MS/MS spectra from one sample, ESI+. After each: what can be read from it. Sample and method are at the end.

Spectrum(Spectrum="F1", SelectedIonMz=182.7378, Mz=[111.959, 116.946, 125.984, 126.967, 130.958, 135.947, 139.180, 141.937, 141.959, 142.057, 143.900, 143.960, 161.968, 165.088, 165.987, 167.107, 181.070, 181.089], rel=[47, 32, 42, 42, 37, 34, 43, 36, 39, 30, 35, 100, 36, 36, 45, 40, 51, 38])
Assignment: Likely inorganic or metal-containing ion. (p = 0.65). Retention 47 s.

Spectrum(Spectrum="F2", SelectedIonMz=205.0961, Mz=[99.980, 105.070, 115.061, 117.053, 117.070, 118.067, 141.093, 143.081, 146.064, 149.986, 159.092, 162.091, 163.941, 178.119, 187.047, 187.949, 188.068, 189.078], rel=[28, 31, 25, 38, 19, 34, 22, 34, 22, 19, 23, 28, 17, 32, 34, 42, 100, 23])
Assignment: Best ion formula, uncertain: C11H13N2O2+. Retention 79 s.

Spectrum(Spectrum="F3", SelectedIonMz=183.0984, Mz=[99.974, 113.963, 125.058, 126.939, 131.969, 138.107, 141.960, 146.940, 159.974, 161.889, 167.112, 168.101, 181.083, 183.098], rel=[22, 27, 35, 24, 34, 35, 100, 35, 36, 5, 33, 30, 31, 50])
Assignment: Best ion formula, uncertain: C6H11N6O+. This spectrum alone may not be enough to confirm it. Much of the strong signal is not assigned to this ion. Retention 154 s.

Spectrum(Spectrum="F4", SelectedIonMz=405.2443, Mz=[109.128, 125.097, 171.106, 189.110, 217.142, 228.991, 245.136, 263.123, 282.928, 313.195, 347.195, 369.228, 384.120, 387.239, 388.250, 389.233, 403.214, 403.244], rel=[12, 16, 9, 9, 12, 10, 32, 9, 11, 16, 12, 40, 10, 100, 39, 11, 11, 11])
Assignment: Best ion formula, uncertain: C20H37O8+. Retention 278 s.
Assigned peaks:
- m/z 125.097 C8H13O+
- m/z 217.142 C11H21O4+
- m/z 245.136 C12H21O5+
- m/z 369.228 C20H33O6+
- m/z 387.239 C20H35O7+

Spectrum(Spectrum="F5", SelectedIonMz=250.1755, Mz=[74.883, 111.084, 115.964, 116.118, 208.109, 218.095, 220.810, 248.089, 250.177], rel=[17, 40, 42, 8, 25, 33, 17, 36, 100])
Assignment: Best ion formula, uncertain: C13H25NNaO2+. This ion alone may not settle the call. Much of the strong signal is not assigned to this ion. Retention 294 s.

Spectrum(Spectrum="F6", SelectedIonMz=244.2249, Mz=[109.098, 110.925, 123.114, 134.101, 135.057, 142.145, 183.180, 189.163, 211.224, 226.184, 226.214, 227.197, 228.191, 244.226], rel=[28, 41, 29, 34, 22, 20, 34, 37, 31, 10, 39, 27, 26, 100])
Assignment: Best ion formula, uncertain: C14H30NO2+. A better scan would help confirm this. Much of the strong signal is not assigned to this ion. Retention 345 s.

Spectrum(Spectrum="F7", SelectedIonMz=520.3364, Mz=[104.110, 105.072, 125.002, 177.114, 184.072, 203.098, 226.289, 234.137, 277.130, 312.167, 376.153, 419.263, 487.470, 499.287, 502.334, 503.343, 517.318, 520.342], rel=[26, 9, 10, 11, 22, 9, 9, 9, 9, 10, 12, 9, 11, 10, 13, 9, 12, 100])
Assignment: Best ion formula, uncertain: C26H51NO7P+. A better scan would help confirm this. Retention 363 s.

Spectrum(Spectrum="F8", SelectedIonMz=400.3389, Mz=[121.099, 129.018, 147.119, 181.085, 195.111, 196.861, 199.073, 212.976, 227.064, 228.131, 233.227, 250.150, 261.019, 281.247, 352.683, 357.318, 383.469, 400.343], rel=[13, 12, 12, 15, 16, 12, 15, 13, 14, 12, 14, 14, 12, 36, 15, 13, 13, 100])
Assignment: Best ion formula, uncertain: C23H46NO4+. A better scan would help confirm this. Retention 363 s.

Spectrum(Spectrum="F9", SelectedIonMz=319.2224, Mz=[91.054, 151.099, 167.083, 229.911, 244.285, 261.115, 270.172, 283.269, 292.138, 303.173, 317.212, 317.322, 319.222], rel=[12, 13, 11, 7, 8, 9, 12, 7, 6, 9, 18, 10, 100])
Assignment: Best ion formula, uncertain: C18H32NaO3+. This ion alone may not settle the call. Retention 407 s.

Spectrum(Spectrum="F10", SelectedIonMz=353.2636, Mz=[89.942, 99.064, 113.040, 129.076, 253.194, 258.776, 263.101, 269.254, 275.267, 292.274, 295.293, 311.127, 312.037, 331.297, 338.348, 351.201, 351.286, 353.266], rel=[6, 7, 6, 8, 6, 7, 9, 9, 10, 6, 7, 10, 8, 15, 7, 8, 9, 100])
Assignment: Best ion formula, uncertain: C19H38NaO4+. This ion alone may not settle the call. Retention 451 s.

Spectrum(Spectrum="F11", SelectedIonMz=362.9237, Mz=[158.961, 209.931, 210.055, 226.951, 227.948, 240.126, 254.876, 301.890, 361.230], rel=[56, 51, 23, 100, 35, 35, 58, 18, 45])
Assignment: Likely inorganic or metal-containing ion. (p = 0.65). Retention 602 s.

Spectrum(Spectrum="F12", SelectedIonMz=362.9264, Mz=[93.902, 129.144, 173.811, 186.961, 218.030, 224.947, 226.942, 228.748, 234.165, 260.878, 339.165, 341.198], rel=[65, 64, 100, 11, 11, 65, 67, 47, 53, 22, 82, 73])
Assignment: Likely inorganic or metal-containing ion. A better scan would help confirm this. (p = 0.74). Retention 606 s.

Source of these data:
Source: Homo sapiens
Mass spectrometer: maXis
Run details: method: electrospray ionization (positive), C18 reverse phase, maXis Impact; extract: ethanol-water (1:1); clinical group: healthy; material: skin swab
Study: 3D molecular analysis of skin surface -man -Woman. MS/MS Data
